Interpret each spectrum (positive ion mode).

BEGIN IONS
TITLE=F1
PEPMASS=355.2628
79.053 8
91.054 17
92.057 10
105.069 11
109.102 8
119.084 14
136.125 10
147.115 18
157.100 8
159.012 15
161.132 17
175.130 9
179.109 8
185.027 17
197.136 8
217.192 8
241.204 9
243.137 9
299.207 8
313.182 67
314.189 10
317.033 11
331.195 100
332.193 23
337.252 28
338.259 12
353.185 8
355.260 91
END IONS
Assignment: Tentative composition C24H35O2+. Much of the strong signal is not assigned to this ion. RT = 5.4 min

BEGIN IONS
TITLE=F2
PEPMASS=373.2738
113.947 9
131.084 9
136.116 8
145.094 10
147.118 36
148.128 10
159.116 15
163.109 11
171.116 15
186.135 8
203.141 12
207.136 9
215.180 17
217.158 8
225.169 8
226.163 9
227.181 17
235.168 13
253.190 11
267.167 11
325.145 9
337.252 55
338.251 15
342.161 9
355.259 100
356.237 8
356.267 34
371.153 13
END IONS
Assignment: Ion formula C24H37O3+; adduct and structure open. RT = 5.4 min

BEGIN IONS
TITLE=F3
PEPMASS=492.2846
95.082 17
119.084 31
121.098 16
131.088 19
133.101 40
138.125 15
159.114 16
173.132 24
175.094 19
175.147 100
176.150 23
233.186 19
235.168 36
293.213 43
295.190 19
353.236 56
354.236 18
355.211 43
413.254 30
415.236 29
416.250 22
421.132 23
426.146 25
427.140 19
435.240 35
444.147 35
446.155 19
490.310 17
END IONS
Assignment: Tentative composition C30H36F2N3O+. This scan alone may not settle the call. RT = 5.3 min

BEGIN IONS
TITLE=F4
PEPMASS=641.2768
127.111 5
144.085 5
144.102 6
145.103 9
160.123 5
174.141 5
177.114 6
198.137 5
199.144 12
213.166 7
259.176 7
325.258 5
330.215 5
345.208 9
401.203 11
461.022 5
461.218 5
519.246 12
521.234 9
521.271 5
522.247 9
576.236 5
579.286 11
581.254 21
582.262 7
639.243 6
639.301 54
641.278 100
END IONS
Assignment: Tentative composition C29H46NaO14+. This scan alone may not settle the call. RT = 5.3 min

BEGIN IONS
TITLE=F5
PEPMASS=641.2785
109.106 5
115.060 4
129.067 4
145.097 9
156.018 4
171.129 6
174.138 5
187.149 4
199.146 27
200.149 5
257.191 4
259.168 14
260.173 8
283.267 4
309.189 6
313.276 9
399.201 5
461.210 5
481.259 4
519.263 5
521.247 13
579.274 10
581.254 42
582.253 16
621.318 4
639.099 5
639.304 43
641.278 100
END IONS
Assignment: Tentative composition C29H46NaO14+. This scan alone may not settle the call. Confidence 0.70. RT = 5.3 min.
Fragment ions: 156.018 C8H5NaO2+• | 187.149 C14H19+ | 259.168 C17H23O2+ | 309.189 C14H29O7+ | 399.201 C20H31O8+ | 519.263 C21H43O14+ | 579.274 C28H44NaO11+ | 581.254 C27H42NaO12+ | 641.278 precursor

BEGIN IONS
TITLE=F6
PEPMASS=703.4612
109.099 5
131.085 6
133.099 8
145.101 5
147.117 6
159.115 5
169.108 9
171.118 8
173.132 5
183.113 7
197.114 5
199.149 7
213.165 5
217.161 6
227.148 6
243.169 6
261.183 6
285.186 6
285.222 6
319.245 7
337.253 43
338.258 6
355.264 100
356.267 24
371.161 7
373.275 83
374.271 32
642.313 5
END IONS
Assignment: Small ions: 173.132 C13H17+, 147.117 C11H15+, 145.101 C11H13+, 131.085 C10H11+. RT = 5.4 min

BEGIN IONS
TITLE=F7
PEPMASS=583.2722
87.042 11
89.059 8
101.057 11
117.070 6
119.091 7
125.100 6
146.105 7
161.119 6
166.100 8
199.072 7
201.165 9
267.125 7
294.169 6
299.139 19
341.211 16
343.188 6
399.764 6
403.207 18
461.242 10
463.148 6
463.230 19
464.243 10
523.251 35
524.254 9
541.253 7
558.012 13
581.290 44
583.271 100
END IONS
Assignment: Tentative composition C27H44NaO12+. This scan alone may not settle the call. RT = 5.4 min

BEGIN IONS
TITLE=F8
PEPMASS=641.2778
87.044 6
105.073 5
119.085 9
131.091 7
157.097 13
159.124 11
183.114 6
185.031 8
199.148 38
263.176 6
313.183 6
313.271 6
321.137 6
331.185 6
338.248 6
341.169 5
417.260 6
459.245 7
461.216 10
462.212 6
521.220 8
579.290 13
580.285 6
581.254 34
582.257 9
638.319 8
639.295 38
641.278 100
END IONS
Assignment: Tentative composition C29H46NaO14+. This scan alone may not settle the call. RT = 5.2 min

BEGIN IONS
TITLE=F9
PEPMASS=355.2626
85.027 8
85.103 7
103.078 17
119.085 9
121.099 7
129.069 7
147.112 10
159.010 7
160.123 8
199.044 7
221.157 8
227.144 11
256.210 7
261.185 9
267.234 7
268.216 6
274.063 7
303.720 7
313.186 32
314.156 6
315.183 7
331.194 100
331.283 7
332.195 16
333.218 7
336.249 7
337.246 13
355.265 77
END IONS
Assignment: Ion formula C24H35O2+; adduct and structure open. This scan alone may not settle the call. Much of the strong signal is not assigned to this ion. RT = 5.4 min

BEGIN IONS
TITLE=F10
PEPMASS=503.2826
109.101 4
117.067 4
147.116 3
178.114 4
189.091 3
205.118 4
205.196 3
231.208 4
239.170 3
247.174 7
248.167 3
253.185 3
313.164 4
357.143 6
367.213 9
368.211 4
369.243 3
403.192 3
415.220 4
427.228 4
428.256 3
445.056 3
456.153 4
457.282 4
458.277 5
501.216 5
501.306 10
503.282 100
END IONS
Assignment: Small ions: 147.116 C11H15+, 109.101 C8H13+. RT = 5.3 min

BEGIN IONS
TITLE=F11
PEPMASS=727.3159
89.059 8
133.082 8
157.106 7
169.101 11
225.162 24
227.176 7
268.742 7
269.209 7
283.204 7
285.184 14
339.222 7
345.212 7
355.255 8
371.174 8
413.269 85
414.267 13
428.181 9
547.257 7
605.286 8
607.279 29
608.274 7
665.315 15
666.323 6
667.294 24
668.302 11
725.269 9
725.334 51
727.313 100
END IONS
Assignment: Tentative composition C33H52NaO16+. This scan alone may not settle the call. Confidence 0.71. RT = 5.4 min.
Fragment ions: 89.059 C4H9O2+ | 169.101 C13H13+ | 285.184 C19H25O2+ | 413.269 C26H37O4+ | 428.181 C22H29NaO7+• | 547.257 C22H43O15+ | 665.315 C32H50NaO13+ | 727.313 precursor

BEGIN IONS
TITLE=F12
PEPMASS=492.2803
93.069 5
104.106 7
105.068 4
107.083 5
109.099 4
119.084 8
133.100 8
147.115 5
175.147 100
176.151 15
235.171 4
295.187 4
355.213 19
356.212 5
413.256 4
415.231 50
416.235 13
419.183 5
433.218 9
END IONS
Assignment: Ion C23H42NO10+, likely [M+NH4]+ of C23H38O10; structure open. This scan alone may not settle the call. Confidence 0.87. RT = 5.4 min.
Fragment ions: 93.069 C7H9+ | 133.100 C10H13+ | 175.147 C13H19+ | 415.231 C21H35O8+

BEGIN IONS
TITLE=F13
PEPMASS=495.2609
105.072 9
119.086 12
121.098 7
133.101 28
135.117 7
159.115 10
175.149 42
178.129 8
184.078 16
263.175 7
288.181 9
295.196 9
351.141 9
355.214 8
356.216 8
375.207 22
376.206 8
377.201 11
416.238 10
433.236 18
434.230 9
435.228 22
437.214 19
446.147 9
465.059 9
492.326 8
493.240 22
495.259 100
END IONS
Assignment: Tentative composition C26H39O9+. This scan alone may not settle the call. RT = 5.4 min

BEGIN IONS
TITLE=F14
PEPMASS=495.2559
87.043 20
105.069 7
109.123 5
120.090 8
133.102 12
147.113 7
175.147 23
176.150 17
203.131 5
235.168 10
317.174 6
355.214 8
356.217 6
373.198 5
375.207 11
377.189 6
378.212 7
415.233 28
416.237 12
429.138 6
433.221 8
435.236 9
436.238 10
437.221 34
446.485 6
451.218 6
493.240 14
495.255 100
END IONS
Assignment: Tentative composition C24H40NaO9+. This scan alone may not settle the call. RT = 5.3 min

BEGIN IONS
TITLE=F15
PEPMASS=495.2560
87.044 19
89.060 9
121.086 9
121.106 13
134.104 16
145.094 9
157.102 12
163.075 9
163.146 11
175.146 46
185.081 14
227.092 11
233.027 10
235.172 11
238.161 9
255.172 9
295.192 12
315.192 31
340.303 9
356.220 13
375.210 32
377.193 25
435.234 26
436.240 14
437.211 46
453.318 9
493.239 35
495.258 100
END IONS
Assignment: Tentative composition C24H40NaO9+. This scan alone may not settle the call. Confidence 0.80. RT = 5.3 min.
Fragment ions: 87.044 C4H7O2+ | 89.060 C4H9O2+ | 121.086 C5H13O3+ | 163.075 C10H11O2+ | 185.081 C9H13O4+ | 227.092 C11H15O5+ | 233.027 C6H10NaO8+ | 315.192 C18H28NaO3+ | 356.220 C19H32O6+• | 377.193 C19H30NaO6+ | 435.234 C22H36NaO7+ | 436.240 C22H37NaO7+• | 437.211 C21H34NaO8+ | 495.258 precursor

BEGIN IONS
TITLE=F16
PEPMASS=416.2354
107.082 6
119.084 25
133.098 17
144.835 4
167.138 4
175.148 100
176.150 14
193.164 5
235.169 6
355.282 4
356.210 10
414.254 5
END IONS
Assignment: Tentative composition C23H34N3O2S+. This scan alone may not settle the call. Confidence 0.81. RT = 5.4 min.
Chance of each structure for C23H33N3O2S [M+H]+: Cc1cc(C(C)(C)C)cc(C)c1CN1CCN(c2ccc(S(N)(=O)=O)cc2)CC1: 10% | other: 90%
Fragment ions: 107.082 C3H11N2O2+ | 133.098 C5H13N2O2+ | 175.148 C13H19+ | 235.169 C15H23O2+

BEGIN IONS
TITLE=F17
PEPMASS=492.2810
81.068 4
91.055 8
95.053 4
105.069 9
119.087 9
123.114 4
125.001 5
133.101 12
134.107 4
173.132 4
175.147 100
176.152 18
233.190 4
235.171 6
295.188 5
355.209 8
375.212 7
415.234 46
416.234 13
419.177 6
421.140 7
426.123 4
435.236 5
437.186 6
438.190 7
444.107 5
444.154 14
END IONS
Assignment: Ion C23H42NO10+, likely [M+NH4]+ of C23H38O10; structure open. This scan alone may not settle the call. Confidence 0.87. RT = 5.4 min.
Fragment ions: 91.055 C7H7+ | 105.069 C8H9+ | 133.101 C10H13+ | 173.132 C13H17+ | 175.147 C13H19+ | 233.190 C16H25O+ | 295.188 C17H27O4+ | 355.209 C19H31O6+ | 415.234 C21H35O8+

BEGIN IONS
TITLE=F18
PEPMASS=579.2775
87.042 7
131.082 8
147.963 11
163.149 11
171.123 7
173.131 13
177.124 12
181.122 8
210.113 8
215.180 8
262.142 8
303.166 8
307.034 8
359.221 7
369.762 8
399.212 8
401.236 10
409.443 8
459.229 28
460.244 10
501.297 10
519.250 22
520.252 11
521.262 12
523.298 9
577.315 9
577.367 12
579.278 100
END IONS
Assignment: Tentative composition C28H44NaO11+. RT = 5.4 min

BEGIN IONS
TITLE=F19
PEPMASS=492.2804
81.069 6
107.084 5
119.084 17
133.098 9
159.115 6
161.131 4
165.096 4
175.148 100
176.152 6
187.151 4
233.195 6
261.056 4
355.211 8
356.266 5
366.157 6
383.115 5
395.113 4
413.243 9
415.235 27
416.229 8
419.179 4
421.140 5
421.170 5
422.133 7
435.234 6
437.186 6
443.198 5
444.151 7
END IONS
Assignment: Ion C23H42NO10+, likely [M+NH4]+ of C23H38O10; structure open. This scan alone may not settle the call. Confidence 0.87. RT = 5.4 min.
Fragment ions: 107.084 C8H11+ | 119.084 C9H11+ | 175.148 C13H19+ | 355.211 C19H31O6+ | 416.229 C20H34NO8+

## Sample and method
Species: Homo sapiens
MS platform: maXis impact HD
Material: stool (fecal swab)
Extract: 90% ethanol-water
Method: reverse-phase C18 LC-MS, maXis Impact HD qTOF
Data set: American Gut Phase 1 - Metabolomics
Accession: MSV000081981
